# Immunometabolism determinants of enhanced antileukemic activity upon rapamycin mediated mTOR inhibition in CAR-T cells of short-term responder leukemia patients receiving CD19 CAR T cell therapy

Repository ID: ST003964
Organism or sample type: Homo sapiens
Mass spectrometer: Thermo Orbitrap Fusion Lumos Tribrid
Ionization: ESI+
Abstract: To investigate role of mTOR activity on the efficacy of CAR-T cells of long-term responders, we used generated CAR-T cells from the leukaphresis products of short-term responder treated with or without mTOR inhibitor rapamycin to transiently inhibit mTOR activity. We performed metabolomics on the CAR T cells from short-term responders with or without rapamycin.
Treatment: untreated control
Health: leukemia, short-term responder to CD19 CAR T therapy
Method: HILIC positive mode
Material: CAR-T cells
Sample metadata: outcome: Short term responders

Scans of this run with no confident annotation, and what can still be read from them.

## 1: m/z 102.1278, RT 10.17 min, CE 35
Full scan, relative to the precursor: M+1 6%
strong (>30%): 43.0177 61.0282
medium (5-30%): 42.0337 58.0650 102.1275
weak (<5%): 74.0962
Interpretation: Best ion formula, uncertain: C6H16N+. This spectrum alone may not be enough to confirm it. Much of the strong signal is not assigned to this ion.

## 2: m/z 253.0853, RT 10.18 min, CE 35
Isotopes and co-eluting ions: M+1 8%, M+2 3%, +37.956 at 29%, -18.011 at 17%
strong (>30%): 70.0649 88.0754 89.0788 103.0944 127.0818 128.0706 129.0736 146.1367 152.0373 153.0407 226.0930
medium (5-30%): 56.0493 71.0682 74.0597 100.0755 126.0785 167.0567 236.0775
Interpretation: C8H17N2O5S+; most likely C8H16N2O5S as [M+H]+. No structure assigned. Class: Carboxylic acids and derivatives. A better scan would help confirm this. Confidence 0.93.
Structure candidates for C8H16N2O5S [M+H]+, most likely first: 0.08 O=C1CN(CCO)CCN1CCS(=O)(=O)O (in silico) | 0.04 O=C1CN(CCS(=O)(=O)O)CCN1CCO (in silico) | 0.88 not listed
Assigned peaks: 167.0567 C8H9NO3+• | 152.0373 C4H10NO3S+ | 129.0736 C7H13S+ | 128.0706 C6H10NO2+ | 100.0755 C5H10NO+ | 88.0754 C4H10NO+ | 74.0597 C3H8NO+ | 70.0649 C4H8N+ | 56.0493 C3H6N+

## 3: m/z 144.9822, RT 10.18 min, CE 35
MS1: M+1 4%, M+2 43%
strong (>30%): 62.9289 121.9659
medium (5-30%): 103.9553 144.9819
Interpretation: Likely inorganic or metal-containing ion. Confidence 0.80.

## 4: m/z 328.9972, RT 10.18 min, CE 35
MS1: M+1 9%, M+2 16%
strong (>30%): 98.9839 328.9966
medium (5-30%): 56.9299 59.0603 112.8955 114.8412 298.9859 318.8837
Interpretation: Likely inorganic or metal-containing ion. A better scan would help confirm this. Confidence 0.78.

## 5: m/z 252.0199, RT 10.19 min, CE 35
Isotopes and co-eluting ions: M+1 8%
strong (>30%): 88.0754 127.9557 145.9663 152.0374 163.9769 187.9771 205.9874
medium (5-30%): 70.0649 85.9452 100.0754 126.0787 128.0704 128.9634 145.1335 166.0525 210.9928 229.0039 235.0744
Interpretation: Likely iron adduct ion: FeC9H12N2O3+. Confidence 0.64.

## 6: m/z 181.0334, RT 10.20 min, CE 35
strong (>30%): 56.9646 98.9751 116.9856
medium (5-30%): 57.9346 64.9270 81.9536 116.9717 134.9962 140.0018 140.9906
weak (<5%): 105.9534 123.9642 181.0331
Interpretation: Likely inorganic or metal-containing ion. Confidence 0.80. The spectrum may be mixed.

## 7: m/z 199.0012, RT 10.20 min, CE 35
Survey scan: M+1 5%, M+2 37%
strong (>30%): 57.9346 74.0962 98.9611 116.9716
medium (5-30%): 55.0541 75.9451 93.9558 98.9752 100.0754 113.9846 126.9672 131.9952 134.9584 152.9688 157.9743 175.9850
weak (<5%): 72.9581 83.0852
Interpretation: Likely inorganic or metal-containing ion. Confidence 0.80.

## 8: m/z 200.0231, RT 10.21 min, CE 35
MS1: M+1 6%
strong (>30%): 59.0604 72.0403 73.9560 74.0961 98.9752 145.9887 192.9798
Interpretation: Likely inorganic or metal-containing ion. A better scan would help confirm this. Confidence 0.78.

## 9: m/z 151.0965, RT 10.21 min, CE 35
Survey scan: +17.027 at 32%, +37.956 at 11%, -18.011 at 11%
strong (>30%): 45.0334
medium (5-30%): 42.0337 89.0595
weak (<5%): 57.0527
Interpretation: [M+H]+ of C6H14O4; best candidate, uncertain: Triethylene glycol, OCCOCCOCCO. This spectrum alone may not be enough to confirm it. Confidence 0.51.
Structure candidates for C6H14O4 [M+H]+, most likely first: 0.51 Triethylene glycol, OCCOCCOCCO | 0.49 not listed
Assigned peaks: 89.0595 C4H9O2+ | 45.0334 C2H5O+

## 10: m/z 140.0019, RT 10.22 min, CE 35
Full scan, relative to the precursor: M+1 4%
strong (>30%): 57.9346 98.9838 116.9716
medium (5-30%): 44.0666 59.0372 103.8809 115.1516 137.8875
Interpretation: Likely inorganic or metal-containing ion. Confidence 0.80.

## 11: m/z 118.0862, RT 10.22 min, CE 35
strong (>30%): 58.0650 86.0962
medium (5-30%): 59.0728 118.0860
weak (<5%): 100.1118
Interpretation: The ion is C5H12NO2+. The spectrum may be mixed.

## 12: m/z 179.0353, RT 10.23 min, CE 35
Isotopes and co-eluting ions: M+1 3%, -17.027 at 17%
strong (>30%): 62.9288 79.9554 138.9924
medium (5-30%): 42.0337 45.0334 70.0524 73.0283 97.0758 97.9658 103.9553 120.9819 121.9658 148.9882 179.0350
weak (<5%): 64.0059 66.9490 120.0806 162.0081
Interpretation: Fragments with one fitting formula: 73.0283 C3H5O2+, 45.0334 C2H5O+.

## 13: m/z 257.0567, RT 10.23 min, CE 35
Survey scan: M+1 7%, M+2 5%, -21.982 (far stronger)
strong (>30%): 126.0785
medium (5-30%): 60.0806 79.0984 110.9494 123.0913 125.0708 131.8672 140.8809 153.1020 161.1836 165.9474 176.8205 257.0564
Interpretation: Formula candidates: C8H14N2NaO4S+ (score 0.39, explains 58%).

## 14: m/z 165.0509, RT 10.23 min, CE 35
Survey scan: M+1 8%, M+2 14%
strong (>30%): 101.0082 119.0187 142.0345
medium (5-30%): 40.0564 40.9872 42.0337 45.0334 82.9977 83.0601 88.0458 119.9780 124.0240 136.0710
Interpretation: Likely magnesium adduct ion: MgC6H9N2O2+. Confidence 0.65.

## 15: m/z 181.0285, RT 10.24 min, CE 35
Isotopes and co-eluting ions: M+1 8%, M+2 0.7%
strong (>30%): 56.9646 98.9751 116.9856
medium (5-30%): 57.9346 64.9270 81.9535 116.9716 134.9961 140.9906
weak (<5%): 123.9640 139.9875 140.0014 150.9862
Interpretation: Likely inorganic or metal-containing ion. Confidence 0.80.

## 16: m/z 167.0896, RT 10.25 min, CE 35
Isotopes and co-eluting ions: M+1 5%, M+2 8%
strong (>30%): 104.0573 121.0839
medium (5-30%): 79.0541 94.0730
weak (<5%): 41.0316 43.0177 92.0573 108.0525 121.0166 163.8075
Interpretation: Precursor loses CH2O2 to 121.0839. Fragments with one fitting formula: 79.0541 C6H7+.

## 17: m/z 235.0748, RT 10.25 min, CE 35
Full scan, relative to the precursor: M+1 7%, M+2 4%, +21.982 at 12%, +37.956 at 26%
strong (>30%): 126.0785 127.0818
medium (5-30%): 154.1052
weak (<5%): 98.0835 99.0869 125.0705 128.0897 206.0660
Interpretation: The ion is C8H15N2O4S+. Another ion of the same compound would help confirm this. Much of the strong signal is not assigned to this ion.

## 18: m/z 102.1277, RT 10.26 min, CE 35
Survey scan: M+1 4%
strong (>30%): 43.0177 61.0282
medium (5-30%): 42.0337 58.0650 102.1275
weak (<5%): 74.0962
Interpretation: Best ion formula, uncertain: C6H16N+. This spectrum alone may not be enough to confirm it. Much of the strong signal is not assigned to this ion.

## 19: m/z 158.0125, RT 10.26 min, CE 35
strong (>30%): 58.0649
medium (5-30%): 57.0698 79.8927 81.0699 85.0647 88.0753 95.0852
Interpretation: No annotation. The spectrum may be mixed.

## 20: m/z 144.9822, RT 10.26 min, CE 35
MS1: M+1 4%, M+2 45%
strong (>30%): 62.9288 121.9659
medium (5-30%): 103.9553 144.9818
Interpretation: Likely inorganic or metal-containing ion. Confidence 0.80.

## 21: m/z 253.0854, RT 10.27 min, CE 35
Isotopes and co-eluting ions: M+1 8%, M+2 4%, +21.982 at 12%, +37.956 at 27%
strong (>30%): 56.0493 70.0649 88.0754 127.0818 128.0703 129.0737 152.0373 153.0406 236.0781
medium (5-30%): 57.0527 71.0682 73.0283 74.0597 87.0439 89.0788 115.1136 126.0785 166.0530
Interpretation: C8H17N2O5S+; most likely C8H16N2O5S as [M+H]+. No structure assigned. Class: Carboxylic acids and derivatives. A better scan would help confirm this. Confidence 0.93.
Structure candidates for C8H16N2O5S [M+H]+, most likely first: 0.08 O=C1CN(CCO)CCN1CCS(=O)(=O)O (in silico) | 0.04 O=C1CN(CCS(=O)(=O)O)CCN1CCO (in silico) | 0.88 not listed
Assigned peaks: 166.0530 C5H12NO3S+ | 152.0373 C4H10NO3S+ | 129.0737 C7H13S+ | 128.0703 C6H10NO2+ | 88.0754 C4H10NO+ | 87.0439 C4H7O2+ | 74.0597 C3H8NO+ | 73.0283 C3H5O2+ | 70.0649 C4H8N+ | 56.0493 C3H6N+

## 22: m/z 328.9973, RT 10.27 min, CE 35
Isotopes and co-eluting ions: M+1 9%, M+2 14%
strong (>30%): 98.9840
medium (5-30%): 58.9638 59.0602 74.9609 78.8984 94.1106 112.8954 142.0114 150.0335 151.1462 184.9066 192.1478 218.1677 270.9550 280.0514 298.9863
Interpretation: Likely inorganic or metal-containing ion. A better scan would help confirm this. Confidence 0.78.

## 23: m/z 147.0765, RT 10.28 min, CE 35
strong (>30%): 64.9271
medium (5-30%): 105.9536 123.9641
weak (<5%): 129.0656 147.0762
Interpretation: The ion is C5H11N2O3+. Much of the strong signal is not assigned to this ion. The spectrum may be mixed.

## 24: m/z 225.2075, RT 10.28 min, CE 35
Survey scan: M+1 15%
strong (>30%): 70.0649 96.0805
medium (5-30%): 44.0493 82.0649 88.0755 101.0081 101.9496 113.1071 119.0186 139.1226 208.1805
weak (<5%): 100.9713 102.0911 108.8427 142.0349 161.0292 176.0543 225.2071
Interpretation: C12H25N4+; most likely C12H24N4 as [M+H]+. No structure assigned. Confidence 0.88.
Structure candidates for C12H24N4 [M+H]+, most likely first: 0.18 CC1CC2NC(C)NC3NC(C)CC(N1)C23 | 0.08 5,12-dimethyl-1,4,8,11-tetrazacyclotetradeca-4,11-diene, CC1=NCCNCCC(C)=NCCNCC1 | 0.07 CC1CC2NC(C)CC3NC(C)CC(N1)N32 | 0.67 not listed
Assigned peaks: 225.2071 precursor | 208.1805 C12H22N3+ | 139.1226 C8H15N2+ | 113.1071 C6H13N2+ | 96.0805 C6H10N+ | 82.0649 C5H8N+ | 70.0649 C4H8N+ | 44.0493 C2H6N+

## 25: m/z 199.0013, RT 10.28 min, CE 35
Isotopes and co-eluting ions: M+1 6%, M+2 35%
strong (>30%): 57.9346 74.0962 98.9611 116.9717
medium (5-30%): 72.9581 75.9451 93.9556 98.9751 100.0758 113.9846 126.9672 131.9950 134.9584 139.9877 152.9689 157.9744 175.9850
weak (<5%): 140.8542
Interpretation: Likely inorganic or metal-containing ion. Confidence 0.80.
